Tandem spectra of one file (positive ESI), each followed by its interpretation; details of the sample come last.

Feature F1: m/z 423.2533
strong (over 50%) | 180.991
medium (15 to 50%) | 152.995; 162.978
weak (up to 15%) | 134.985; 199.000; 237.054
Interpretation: Likely formula C20H39O7P ([M+H]+, ion C20H40O7P+). This scan alone may not settle the call. RT 10.3 min.
Peaks:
  237.054 = C8H14O6P+
  199.000 = C4H8O7P+
  180.991 = C4H6O6P+
  162.978 = C4H4O5P+
  152.995 = C3H6O5P+
  134.985 = C3H4O4P+
Ranked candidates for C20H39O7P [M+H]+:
  30% dibutyl 2-dibutoxyphosphorylbutanedioate, CCCCOC(=O)CC(C(=O)OCCCC)P(=O)(OCCCC)OCCCC
  11% (1,4-dioctoxy-1,4-dioxobutan-2-yl)phosphonic acid, CCCCCCCCOC(=O)CC(C(=O)OCCCCCCCC)P(=O)(O)O
  59% not listed

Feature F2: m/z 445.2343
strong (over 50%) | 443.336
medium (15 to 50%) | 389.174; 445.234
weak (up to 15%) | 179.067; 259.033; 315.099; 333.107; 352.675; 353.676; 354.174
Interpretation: Ion formula probably C20H39NaO7P+. Some main peaks are unassigned, so the spectrum may be mixed. RT 11.4 min.

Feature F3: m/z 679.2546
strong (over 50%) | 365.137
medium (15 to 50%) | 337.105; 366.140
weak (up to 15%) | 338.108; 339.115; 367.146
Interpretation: Ranked ion formulas (unconfirmed): C40H39O10+, score 0.15. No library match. RT 11.1 min.

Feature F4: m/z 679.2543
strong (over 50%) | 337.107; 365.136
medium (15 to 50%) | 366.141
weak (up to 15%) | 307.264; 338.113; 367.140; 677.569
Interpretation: Ranked ion formulas (unconfirmed): C40H39O10+, score 0.18. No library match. RT 10.4 min.

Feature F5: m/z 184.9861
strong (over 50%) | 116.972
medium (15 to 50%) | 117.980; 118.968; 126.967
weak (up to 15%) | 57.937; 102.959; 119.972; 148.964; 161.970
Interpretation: Reads as inorganic or metal-containing ion. RT 10.6 min.

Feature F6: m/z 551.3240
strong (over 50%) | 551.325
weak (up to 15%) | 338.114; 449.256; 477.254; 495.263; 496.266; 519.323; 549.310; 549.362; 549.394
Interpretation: Ion formula probably C33H44FN2O4+. This scan alone may not settle the call. RT 8.5 min.
Peaks:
  551.325 = precursor
  519.323 = C32H43N2O4+ (CHF lost)
  495.263 = C29H36FN2O4+ (C4H8 lost)
  477.254 = C29H34FN2O3+ (C4H10O lost)
Ranked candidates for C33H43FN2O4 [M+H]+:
  27% Cc1nc2c(cc(C3CCC(C)(C)CC3)n2C)c(-c2cc(F)c3c(c2C)CCCO3)c1C(OC(C)(C)C)C(=O)O
  73% not listed

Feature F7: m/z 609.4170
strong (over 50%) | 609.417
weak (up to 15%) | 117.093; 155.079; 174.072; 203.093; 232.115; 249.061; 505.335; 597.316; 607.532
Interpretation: Low-mass fragments fit 117.093 C6H13O2+. No formula scored well. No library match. RT 10.4 min.

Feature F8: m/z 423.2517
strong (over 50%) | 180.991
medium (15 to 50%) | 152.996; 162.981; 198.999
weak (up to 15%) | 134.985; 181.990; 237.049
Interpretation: Likely formula C20H39O7P ([M+H]+, ion C20H40O7P+). This scan alone may not settle the call. RT 10.4 min.
Peaks:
  198.999 = C4H8O7P+
  180.991 = C4H6O6P+
  162.981 = C4H4O5P+
  152.996 = C3H6O5P+
  134.985 = C3H4O4P+
Ranked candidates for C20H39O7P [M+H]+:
  30% dibutyl 2-dibutoxyphosphorylbutanedioate, CCCCOC(=O)CC(C(=O)OCCCC)P(=O)(OCCCC)OCCCC
  11% (1,4-dioctoxy-1,4-dioxobutan-2-yl)phosphonic acid, CCCCCCCCOC(=O)CC(C(=O)OCCCCCCCC)P(=O)(O)O
  59% not listed

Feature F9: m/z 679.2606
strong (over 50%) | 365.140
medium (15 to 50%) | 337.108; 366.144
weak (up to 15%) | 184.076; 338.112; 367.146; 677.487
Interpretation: Ranked ion formulas (unconfirmed): C33H43O15+, score 0.40; C31H44NaO15+, score 0.10. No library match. RT 8.1 min.

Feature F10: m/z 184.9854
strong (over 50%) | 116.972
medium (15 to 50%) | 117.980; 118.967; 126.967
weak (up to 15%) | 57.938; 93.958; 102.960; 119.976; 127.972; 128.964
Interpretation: Reads as inorganic or metal-containing ion. RT 11.6 min.

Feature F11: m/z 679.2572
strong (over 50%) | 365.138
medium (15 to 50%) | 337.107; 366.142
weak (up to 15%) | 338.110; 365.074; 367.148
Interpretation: Ranked ion formulas (unconfirmed): C33H43O15+, score 0.16. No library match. RT 9.2 min.

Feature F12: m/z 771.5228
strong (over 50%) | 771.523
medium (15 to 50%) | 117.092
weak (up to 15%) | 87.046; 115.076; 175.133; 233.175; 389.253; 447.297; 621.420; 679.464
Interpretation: Ion formula probably C42H76O10P+. This spectrum alone may not be enough to confirm it. RT 9.7 min.
Peaks:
  771.523 = precursor
  679.464 = C35H68O10P+ (C7H8 lost)
  233.175 = C12H25O4+
  175.133 = C9H19O3+
  117.092 = C6H13O2+
  115.076 = C6H11O2+
  87.046 = C4H7O2+

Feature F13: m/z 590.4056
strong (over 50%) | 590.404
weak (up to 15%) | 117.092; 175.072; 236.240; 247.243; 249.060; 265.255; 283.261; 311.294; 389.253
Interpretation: Ranked ion formulas (unconfirmed): C34H56NO7+, score 0.44. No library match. RT 10.2 min.

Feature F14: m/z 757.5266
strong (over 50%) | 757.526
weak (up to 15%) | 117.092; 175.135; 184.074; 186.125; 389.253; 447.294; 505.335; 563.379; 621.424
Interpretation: Ion formula probably C42H75N2NaO6P+. Another ion of the same compound would help confirm this. RT 9.4 min.
Peaks:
  757.526 = precursor
  186.125 = C11H17NNa+
  117.092 = C6H13O2+

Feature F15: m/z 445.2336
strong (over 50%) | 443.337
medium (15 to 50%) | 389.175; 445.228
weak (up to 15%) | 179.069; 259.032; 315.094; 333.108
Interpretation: The ion is C20H39NaO7P+. Another ion of the same compound would help confirm this. Some main peaks are unassigned, so the spectrum may be mixed. RT 10.9 min.

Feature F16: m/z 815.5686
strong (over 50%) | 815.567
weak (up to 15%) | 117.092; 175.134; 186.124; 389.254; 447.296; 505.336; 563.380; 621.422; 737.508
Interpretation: Ion formula probably C46H81NaO8P+. Another ion of the same compound would help confirm this. RT 9.8 min.
Peaks:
  815.567 = precursor
  737.508 = C40H75NaO8P+ (C6H6 lost)
  563.380 = C31H57NaO5P+
  175.134 = C9H19O3+
  117.092 = C6H13O2+

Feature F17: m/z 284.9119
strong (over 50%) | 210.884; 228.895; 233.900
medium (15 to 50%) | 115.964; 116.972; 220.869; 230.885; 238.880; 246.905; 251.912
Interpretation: Reads as inorganic or metal-containing ion. RT 10.6 min.

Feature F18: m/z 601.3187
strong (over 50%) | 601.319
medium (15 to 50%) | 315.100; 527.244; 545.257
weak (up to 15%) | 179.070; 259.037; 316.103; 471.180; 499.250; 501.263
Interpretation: Likely formula C28H51O10P ([M+Na]+, ion C28H51NaO10P+). This scan alone may not settle the call. RT 8.2 min.
Peaks:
  601.319 = precursor
  545.257 = C24H43NaO10P+ (C4H8 lost)
  527.244 = C24H41NaO9P+ (C4H10O lost)
  471.180 = C20H33NaO9P+

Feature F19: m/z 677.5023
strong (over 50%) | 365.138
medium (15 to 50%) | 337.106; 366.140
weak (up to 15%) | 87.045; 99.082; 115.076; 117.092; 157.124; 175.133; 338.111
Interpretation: Ion formula probably C37H70N2NaO7+. RT 9.1 min.

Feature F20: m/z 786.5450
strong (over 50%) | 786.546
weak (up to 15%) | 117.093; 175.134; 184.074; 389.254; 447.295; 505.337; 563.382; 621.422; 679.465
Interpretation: Ion formula probably C44H78NNaO7P+. Another ion of the same compound would help confirm this. RT 9.6 min.
Peaks:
  786.546 = precursor
  175.134 = C9H19O3+
  117.093 = C6H13O2+

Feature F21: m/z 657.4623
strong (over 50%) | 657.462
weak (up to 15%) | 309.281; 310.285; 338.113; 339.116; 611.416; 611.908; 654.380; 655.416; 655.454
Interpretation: Ion formula probably C34H66NaO10+. This scan alone may not settle the call. RT 8.5 min.

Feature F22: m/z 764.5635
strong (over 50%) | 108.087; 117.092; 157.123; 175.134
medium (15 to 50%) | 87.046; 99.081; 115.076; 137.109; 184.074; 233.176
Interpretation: Tentatively the lipid PC O-36:6 (C44H78NO7P, [M+H]+). This scan alone may not settle the call. RT 9.6 min.
Peaks:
  233.176 = C12H25O4+
  175.134 = C9H19O3+
  157.123 = C9H17O2+
  117.092 = C6H13O2+
  115.076 = C6H11O2+
  99.081 = C6H11O+
  87.046 = C4H7O2+

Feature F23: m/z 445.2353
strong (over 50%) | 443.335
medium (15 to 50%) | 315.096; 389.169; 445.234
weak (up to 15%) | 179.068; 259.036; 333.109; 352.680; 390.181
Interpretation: Ion formula probably C20H39NaO7P+. RT 11.4 min.

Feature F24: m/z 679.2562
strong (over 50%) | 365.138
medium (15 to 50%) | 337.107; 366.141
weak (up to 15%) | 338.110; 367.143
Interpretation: Ranked ion formulas (unconfirmed): C40H39O10+, score 0.19. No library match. RT 9.3 min.

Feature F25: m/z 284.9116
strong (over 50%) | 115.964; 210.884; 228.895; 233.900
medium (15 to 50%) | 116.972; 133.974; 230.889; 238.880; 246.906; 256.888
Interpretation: Reads as inorganic or metal-containing ion. RT 11.1 min.

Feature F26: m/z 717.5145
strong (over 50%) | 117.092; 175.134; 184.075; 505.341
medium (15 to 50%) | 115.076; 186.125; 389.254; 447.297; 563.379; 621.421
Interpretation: No formula scored well. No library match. RT 9.2 min.

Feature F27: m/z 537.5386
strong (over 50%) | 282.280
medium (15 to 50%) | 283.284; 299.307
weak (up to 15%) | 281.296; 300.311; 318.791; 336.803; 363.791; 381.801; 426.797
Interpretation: Tentatively N-[2-(hexadecanoylamino)ethyl]hexadecanamide, CCCCCCCCCCCCCCCC(=O)NCCNC(=O)CCCCCCCCCCCCCCC or a related isomer (C34H68N2O2, [M+H]+). Class: Fatty Acyls. RT 11.3 min.
Peaks:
  299.307 = C18H39N2O+
  282.280 = C18H36NO+
  281.296 = C18H37N2+
Ranked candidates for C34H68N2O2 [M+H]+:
  66% N-[2-(hexadecanoylamino)ethyl]hexadecanamide, CCCCCCCCCCCCCCCC(=O)NCCNC(=O)CCCCCCCCCCCCCCC
  34% not listed

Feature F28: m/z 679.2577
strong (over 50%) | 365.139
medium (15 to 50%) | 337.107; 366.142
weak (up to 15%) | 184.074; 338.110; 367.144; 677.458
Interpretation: Ranked ion formulas (unconfirmed): C33H43O15+, score 0.26; C31H44NaO15+, score 0.12. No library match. RT 8.7 min.

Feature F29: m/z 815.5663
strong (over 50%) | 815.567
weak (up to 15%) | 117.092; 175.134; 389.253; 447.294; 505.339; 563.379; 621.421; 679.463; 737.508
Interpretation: Ion formula probably C46H81NaO8P+. Another ion of the same compound would help confirm this. RT 9.9 min.
Peaks:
  815.567 = precursor
  737.508 = C40H75NaO8P+ (C6H6 lost)
  505.339 = C28H51NaO4P+
  175.134 = C9H19O3+
  117.092 = C6H13O2+

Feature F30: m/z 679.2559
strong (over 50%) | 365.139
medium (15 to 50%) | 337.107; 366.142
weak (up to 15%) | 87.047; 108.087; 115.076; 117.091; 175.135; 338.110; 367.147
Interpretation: Ranked ion formulas (unconfirmed): C33H43O15+, score 0.18; C40H39O10+, score 0.14. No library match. RT 9.0 min.

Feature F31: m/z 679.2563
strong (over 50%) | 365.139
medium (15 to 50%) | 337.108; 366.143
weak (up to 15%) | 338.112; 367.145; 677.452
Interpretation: Ranked ion formulas (unconfirmed): C40H39O10+, score 0.14. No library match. RT 8.7 min.

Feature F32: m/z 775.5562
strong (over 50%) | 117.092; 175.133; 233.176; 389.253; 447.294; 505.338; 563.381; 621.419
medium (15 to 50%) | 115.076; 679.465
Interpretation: No formula scored well. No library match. RT 9.6 min.

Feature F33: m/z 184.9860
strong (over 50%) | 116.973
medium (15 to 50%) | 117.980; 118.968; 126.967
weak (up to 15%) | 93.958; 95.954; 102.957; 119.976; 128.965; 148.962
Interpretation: Reads as inorganic or metal-containing ion. RT 11.3 min.

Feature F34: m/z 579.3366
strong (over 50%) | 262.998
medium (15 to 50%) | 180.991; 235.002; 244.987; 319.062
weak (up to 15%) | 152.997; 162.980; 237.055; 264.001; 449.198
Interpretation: Ion formula probably C28H52O10P+. This scan alone may not settle the call. RT 8.2 min.

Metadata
Source: Homo sapiens
Mass spectrometer: maXis
Preparation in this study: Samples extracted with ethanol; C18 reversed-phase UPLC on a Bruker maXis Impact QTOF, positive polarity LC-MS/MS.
Method: C18 RP-UPLC maXis Impact positive mode
Clinical group: healthy late preterm infant
Material: feces
